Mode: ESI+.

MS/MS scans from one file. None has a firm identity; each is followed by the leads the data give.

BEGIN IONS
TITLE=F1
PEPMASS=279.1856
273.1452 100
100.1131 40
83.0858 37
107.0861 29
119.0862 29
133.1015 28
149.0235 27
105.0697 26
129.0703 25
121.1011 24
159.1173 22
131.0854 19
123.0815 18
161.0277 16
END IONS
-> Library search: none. Formula: undetermined. By mass alone: 159.1173 C12H15+, 133.1015 C10H13+, 131.0854 C10H11+, 129.0703 C10H9+, 121.1011 C9H13+, 119.0862 C9H11+, 107.0861 C8H11+, 105.0697 C8H9+, 100.1131 C6H14N+, 83.0858 C6H11+.

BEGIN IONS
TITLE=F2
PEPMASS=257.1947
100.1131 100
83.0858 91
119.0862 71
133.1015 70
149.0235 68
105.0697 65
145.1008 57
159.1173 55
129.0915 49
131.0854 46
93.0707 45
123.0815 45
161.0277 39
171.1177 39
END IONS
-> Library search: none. Formula: undetermined. By mass alone: 100.1131 C6H14N+, 83.0858 C6H11+.

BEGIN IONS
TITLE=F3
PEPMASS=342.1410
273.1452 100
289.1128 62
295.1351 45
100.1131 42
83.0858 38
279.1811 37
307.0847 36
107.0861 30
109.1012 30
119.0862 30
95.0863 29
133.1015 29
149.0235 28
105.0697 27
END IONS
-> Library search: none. Formula: undetermined. By mass alone: 133.1015 C10H13+, 119.0862 C9H11+, 109.1012 C8H13+, 107.0861 C8H11+, 105.0697 C8H9+, 100.1131 C6H14N+, 95.0863 C7H11+, 83.0858 C6H11+.

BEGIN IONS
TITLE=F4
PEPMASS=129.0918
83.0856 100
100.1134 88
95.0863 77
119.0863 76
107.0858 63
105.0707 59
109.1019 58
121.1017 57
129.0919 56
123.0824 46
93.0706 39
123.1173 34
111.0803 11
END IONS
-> C7H13O2+; most likely C7H12O2 as [M+H]+. No structure assigned. Some main peaks are unassigned, so the spectrum may be mixed.

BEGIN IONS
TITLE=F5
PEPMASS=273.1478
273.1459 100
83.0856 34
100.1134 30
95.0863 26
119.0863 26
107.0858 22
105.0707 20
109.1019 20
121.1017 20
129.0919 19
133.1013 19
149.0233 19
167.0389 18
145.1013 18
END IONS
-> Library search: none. Formula: undetermined. By mass alone: 145.1013 C11H13+, 133.1013 C10H13+, 129.0919 C7H13O2+, 121.1017 C9H13+, 119.0863 C9H11+, 109.1019 C8H13+, 107.0858 C8H11+, 105.0707 C8H9+, 100.1134 C6H14N+, 95.0863 C7H11+, 83.0856 C6H11+.

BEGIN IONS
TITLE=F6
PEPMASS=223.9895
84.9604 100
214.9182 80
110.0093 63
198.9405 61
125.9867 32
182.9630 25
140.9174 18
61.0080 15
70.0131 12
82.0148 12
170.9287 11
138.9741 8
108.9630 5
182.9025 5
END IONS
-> Likely inorganic or metal-containing ion.

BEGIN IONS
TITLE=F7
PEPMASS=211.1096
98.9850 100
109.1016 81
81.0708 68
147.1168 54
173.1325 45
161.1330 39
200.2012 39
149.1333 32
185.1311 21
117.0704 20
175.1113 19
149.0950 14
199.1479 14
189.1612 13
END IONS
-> Tentative composition C8H20O4P+. The call may need more than this one scan. Some main peaks are unassigned, so the spectrum may be mixed.

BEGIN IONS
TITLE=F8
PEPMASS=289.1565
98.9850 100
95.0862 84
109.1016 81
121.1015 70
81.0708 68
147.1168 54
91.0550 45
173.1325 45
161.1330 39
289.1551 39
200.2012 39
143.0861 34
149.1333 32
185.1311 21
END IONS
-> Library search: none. Ranked ion formulas (unconfirmed): C14H26O4P+, score 0.15. By mass alone: 173.1325 C13H17+, 161.1330 C12H17+, 149.1333 C11H17+, 147.1168 C11H15+, 143.0861 C11H11+, 121.1015 C9H13+, 109.1016 C8H13+, 95.0862 C7H11+, 91.0550 C7H7+, 81.0708 C6H9+.

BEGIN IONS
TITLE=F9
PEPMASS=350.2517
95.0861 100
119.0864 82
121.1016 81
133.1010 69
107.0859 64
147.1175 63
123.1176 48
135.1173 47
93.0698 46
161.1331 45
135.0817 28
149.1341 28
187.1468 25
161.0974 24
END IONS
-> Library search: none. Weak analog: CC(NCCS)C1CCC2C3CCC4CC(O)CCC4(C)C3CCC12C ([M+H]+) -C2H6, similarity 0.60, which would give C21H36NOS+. Ranked ion formulas (unconfirmed): C21H36NOS+, score 0.41. By mass alone: 161.1331 C12H17+, 147.1175 C11H15+, 135.1173 C10H15+, 135.0817 C9H11O+, 133.1010 C10H13+, 123.1176 C9H15+, 121.1016 C9H13+, 119.0864 C9H11+, 107.0859 C8H11+, 95.0861 C7H11+, 93.0698 C7H9+.

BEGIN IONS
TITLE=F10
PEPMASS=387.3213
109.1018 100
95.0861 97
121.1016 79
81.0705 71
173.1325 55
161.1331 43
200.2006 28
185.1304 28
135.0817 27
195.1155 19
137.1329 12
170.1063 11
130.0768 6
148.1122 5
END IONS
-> A weak lead: FA 18:1 amide of serine, C21H39NO4, [M+NH4]+.
Peaks: 200.2006 C12H26NO+ | 173.1325 C13H17+ | 161.1331 C12H17+ | 148.1122 C10H14N+ | 137.1329 C10H17+ | 135.0817 C9H11O+ | 121.1016 C9H13+ | 109.1018 C8H13+ | 95.0861 C7H11+ | 81.0705 C6H9+

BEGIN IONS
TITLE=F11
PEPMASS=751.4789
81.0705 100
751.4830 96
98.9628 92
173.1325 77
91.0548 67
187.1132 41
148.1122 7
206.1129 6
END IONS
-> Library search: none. Formula: undetermined. By mass alone: 173.1325 C13H17+, 148.1122 C10H14N+, 91.0548 C7H7+, 81.0705 C6H9+.

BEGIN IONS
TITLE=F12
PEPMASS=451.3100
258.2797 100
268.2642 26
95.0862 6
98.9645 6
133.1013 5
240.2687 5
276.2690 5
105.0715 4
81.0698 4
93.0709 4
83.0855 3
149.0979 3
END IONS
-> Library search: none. Ranked ion formulas (unconfirmed): C25H44N2O3P+, score 0.10. By mass alone: 133.1013 C10H13+, 95.0862 C7H11+.

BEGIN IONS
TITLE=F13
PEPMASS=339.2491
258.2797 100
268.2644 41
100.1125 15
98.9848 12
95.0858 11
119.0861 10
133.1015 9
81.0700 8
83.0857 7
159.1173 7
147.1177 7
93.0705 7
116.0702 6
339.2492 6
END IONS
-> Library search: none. Formula: undetermined. By mass alone: 147.1177 C11H15+, 133.1015 C10H13+, 119.0861 C9H11+, 116.0702 C5H10NO2+, 100.1125 C6H14N+, 95.0858 C7H11+, 93.0705 C7H9+, 83.0857 C6H11+, 81.0700 C6H9+.

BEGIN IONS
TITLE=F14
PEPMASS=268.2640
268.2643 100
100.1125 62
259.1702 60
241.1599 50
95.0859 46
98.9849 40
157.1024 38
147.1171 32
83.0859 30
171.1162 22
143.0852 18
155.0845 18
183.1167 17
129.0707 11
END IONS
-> Tentative composition C17H34NO+.

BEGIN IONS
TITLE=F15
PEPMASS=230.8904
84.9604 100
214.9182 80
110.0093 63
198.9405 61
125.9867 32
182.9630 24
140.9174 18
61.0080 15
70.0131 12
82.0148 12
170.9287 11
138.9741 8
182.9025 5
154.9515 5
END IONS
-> Likely inorganic or metal-containing ion.

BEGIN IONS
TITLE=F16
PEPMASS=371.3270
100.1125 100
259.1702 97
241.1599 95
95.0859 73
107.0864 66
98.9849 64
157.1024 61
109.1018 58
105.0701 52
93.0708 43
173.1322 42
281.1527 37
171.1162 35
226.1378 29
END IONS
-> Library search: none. Formula: undetermined. By mass alone: 157.1024 C12H13+, 109.1018 C8H13+, 107.0864 C8H11+, 105.0701 C8H9+, 100.1125 C6H14N+, 95.0859 C7H11+, 93.0708 C7H9+.

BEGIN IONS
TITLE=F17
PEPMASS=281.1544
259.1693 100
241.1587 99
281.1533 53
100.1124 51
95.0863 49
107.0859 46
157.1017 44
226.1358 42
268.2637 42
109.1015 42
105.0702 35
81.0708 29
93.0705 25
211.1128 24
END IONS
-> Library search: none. Formula: undetermined. By mass alone: 157.1017 C12H13+, 109.1015 C8H13+, 107.0859 C8H11+, 105.0702 C8H9+, 100.1124 C6H14N+, 95.0863 C7H11+, 93.0705 C7H9+, 81.0708 C6H9+.

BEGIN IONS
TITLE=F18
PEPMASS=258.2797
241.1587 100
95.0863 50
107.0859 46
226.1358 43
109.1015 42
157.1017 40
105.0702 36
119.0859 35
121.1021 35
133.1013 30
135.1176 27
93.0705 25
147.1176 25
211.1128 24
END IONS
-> Tentative composition C16H36NO+.

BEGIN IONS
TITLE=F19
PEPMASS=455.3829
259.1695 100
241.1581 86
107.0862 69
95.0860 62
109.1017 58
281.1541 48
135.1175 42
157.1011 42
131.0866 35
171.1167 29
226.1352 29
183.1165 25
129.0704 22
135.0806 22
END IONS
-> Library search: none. Ranked ion formulas (unconfirmed): C26H51N2O4+, score 0.18. By mass alone: 171.1167 C13H15+, 157.1011 C12H13+, 135.1175 C10H15+, 131.0866 C10H11+, 129.0704 C10H9+, 109.1017 C8H13+, 107.0862 C8H11+, 95.0860 C7H11+.

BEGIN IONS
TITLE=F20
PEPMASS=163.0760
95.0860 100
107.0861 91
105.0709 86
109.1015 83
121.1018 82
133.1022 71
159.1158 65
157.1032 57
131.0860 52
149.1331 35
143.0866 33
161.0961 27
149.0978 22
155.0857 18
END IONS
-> Composition C10H11O2+; not identified further. Some main peaks are unassigned, so the spectrum may be mixed.

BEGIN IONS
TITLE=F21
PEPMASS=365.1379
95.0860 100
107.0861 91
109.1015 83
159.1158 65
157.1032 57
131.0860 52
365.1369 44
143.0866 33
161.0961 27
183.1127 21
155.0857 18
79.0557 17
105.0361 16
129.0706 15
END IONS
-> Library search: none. Formula: undetermined. By mass alone: 155.0857 C12H11+, 143.0866 C11H11+, 131.0860 C10H11+, 129.0706 C10H9+, 109.1015 C8H13+, 107.0861 C8H11+, 95.0860 C7H11+.

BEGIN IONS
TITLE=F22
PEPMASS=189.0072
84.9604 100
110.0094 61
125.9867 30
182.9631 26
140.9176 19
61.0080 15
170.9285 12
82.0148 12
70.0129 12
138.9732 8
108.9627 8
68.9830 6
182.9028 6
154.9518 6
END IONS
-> Likely inorganic or metal-containing ion.

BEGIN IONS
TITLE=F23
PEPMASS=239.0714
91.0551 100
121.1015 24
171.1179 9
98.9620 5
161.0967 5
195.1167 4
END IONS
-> Tentative composition C15H11O3+.
Structure candidates for C15H12O4 [M+H-H2O]+, most likely first: Monobenzyl phthalate, O=C(O)c1ccccc1C(=O)OCc1ccccc1 0.30 | not listed 0.70
Peaks: 91.0551 C7H7+

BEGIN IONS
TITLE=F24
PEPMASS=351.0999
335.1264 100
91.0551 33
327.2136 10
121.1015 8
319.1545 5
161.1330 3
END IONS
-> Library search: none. Formula: undetermined. By mass alone: 121.1015 C9H13+, 91.0551 C7H7+.

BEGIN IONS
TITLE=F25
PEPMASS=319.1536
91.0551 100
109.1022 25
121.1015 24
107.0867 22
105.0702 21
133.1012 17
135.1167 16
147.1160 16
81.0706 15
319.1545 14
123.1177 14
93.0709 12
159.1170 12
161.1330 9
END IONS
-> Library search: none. Ranked ion formulas (unconfirmed): C18H23O5+, score 0.53. Top candidate: [M+H]+ of C18H22O5. If C18H23O5+: peaks explained: 161.1330 C12H17+, 159.1170 C12H15+, 135.1167 C10H15+, 133.1012 C10H13+, 123.1177 C9H15+, 121.1015 C9H13+, 109.1022 C8H13+, 107.0867 C8H11+, 105.0702 C8H9+, 93.0709 C7H9+, 91.0551 C7H7+, 81.0706 C6H9+.

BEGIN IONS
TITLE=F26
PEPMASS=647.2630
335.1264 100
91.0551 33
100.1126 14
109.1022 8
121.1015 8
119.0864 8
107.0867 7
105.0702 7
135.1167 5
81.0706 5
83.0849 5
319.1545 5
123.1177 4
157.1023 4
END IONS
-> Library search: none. Formula: undetermined. By mass alone: 135.1167 C10H15+, 121.1015 C9H13+, 119.0864 C9H11+, 109.1022 C8H13+, 107.0867 C8H11+, 105.0702 C8H9+, 100.1126 C6H14N+, 91.0551 C7H7+.

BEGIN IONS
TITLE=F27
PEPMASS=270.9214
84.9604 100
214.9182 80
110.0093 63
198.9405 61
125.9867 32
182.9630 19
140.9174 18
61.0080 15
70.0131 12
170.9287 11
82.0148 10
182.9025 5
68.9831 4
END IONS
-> Likely inorganic or metal-containing ion.

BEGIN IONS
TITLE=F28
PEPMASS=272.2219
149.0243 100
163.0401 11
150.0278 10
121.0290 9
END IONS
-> Tentative composition C15H30NO3+.

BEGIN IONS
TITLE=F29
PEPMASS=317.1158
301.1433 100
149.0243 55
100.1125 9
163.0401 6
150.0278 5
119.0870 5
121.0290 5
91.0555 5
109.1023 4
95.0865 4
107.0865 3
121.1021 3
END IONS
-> Composition C16H22KO4+; not identified further. Some main peaks are unassigned, so the spectrum may be mixed.
